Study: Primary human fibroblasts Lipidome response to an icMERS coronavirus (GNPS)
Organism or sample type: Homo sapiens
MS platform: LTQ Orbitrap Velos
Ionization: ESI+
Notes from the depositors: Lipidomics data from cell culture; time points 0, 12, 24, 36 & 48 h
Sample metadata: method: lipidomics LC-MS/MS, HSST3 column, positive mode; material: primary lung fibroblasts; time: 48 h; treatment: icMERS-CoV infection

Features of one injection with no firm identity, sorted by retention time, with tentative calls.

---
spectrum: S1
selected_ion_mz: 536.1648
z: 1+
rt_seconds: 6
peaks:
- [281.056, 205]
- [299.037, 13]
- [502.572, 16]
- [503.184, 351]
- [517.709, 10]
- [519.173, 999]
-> Likely siloxane background ion. A better scan would help confirm this.

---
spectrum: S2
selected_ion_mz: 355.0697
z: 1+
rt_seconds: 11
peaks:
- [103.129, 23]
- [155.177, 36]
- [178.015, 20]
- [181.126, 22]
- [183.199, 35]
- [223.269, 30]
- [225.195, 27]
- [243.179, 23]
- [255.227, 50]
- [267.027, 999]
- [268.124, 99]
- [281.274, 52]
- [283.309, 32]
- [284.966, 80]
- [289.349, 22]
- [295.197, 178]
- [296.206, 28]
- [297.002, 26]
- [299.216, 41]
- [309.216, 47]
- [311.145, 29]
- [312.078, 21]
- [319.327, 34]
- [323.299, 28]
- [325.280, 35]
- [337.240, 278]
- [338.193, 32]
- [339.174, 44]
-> Likely siloxane background ion. A better scan would help confirm this.

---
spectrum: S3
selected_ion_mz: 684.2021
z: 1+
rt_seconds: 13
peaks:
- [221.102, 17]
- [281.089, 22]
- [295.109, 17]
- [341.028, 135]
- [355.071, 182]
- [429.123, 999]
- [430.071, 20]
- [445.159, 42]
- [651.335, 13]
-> Likely siloxane background ion. A better scan would help confirm this.

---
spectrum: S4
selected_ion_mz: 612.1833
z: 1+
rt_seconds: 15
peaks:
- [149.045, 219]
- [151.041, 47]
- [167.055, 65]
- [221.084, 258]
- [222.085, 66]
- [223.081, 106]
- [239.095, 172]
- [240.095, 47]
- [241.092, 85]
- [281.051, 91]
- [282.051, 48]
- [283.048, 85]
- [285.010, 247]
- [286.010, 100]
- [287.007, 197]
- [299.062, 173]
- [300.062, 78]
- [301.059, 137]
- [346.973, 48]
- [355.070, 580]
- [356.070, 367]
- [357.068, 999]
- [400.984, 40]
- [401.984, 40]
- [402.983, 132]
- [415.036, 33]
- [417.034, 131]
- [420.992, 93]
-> Likely siloxane background ion. A better scan would help confirm this.

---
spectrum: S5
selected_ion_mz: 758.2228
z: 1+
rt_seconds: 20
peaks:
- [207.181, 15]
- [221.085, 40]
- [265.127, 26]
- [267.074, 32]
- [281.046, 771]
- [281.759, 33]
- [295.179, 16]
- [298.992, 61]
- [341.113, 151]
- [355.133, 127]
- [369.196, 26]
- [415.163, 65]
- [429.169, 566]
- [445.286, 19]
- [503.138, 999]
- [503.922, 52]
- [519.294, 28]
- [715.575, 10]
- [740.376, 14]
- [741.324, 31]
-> Likely siloxane background ion. A better scan would help confirm this.

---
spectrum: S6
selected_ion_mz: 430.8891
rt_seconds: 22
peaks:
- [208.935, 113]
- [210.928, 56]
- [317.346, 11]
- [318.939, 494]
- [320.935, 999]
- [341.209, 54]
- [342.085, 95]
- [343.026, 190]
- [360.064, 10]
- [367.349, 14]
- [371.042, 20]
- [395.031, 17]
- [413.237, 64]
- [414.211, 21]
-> Likely inorganic or metal-containing ion. A better scan would help confirm this.

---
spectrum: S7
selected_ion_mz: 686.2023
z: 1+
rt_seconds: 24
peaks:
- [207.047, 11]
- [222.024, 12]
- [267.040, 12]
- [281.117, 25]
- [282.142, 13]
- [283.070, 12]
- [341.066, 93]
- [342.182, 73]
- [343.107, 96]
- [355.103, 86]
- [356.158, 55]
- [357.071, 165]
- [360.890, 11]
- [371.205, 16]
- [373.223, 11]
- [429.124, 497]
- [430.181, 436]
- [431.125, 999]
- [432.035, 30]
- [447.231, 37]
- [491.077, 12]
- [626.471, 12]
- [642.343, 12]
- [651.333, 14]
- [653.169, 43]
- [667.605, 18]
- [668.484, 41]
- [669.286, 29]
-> Likely siloxane background ion. A better scan would help confirm this.

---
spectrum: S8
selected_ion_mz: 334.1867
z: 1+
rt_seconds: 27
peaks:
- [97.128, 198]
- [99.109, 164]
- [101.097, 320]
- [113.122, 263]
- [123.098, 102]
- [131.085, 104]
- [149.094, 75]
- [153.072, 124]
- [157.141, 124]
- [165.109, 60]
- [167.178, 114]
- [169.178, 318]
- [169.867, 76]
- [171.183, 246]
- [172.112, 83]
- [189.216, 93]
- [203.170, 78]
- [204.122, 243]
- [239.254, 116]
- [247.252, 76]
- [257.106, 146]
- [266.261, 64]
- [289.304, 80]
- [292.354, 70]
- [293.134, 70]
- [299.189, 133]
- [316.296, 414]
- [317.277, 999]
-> Fragments with one fitting formula: 172.112 C12H14N+, 101.097 C6H13O+. Formula: undetermined. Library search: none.

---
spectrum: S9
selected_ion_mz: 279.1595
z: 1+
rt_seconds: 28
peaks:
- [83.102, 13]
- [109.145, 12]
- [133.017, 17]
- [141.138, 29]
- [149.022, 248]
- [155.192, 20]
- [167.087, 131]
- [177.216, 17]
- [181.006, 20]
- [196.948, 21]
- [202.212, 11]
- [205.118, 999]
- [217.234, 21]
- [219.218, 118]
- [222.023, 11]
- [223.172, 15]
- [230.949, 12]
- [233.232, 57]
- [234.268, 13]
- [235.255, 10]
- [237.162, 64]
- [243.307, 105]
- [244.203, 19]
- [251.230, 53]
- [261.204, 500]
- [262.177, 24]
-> Ion formula C16H23O4+; adduct and structure open. A better scan would help confirm this. Some main peaks are unassigned, so the spectrum may be mixed.

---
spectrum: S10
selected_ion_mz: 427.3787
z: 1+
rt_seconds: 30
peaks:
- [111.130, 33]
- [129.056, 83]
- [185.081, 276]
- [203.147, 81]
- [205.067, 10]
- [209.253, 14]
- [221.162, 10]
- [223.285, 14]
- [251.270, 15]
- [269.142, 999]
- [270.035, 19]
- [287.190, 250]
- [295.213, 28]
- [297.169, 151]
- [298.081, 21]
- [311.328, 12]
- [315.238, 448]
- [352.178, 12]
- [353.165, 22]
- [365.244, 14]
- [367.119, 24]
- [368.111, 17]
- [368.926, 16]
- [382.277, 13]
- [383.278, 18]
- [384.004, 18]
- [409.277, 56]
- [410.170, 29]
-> Best ion formula, uncertain: C26H51O4+. A better scan would help confirm this. Some main peaks are unassigned, so the spectrum may be mixed.

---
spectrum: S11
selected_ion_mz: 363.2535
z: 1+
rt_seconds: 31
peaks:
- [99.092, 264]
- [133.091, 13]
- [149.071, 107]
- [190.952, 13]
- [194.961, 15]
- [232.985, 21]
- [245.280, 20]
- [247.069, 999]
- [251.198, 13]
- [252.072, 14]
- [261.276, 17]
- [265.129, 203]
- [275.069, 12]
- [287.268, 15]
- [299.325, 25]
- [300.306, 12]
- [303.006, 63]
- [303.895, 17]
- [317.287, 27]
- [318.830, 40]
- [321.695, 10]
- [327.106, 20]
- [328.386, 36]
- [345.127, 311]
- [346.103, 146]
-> Ion formula C22H35O4+; adduct and structure open. A better scan would help confirm this. Some main peaks are unassigned, so the spectrum may be mixed.

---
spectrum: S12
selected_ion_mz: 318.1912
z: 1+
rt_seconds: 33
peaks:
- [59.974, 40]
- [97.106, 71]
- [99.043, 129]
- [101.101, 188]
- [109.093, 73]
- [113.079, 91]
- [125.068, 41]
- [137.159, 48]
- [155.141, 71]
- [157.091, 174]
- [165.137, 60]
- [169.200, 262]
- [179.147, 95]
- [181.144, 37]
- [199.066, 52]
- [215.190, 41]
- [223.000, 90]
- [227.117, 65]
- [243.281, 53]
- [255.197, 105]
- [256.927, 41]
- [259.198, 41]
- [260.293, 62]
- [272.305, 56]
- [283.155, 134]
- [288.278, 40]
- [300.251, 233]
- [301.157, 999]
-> Ion formula C15H28NO6+; adduct and structure open. A better scan would help confirm this. Some main peaks are unassigned, so the spectrum may be mixed.

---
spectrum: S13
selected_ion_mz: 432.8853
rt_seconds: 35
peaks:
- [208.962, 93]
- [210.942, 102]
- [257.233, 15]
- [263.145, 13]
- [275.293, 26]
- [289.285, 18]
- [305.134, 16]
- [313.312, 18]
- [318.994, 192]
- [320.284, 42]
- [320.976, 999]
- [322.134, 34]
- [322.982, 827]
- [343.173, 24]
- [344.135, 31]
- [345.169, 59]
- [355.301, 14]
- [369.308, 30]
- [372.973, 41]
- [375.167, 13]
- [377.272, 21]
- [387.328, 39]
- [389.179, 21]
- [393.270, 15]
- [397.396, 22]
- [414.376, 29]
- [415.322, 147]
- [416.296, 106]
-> Likely inorganic or metal-containing ion. A better scan would help confirm this.

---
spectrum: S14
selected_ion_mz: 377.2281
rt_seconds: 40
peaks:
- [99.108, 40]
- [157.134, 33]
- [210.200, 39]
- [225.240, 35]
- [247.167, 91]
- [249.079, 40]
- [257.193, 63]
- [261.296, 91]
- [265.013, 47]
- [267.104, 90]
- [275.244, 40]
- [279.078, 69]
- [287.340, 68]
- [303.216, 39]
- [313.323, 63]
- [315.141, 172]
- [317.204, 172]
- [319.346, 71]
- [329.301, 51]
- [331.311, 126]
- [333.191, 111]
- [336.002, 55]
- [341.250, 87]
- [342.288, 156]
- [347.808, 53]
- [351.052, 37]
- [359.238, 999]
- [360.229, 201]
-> Best ion formula, uncertain: C20H34NaO5+. A better scan would help confirm this. Some main peaks are unassigned, so the spectrum may be mixed.

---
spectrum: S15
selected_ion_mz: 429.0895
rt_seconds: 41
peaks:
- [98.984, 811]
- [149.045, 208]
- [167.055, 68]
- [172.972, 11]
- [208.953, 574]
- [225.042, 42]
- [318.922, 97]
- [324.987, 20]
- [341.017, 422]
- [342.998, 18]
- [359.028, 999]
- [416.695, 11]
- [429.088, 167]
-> Likely siloxane background ion.
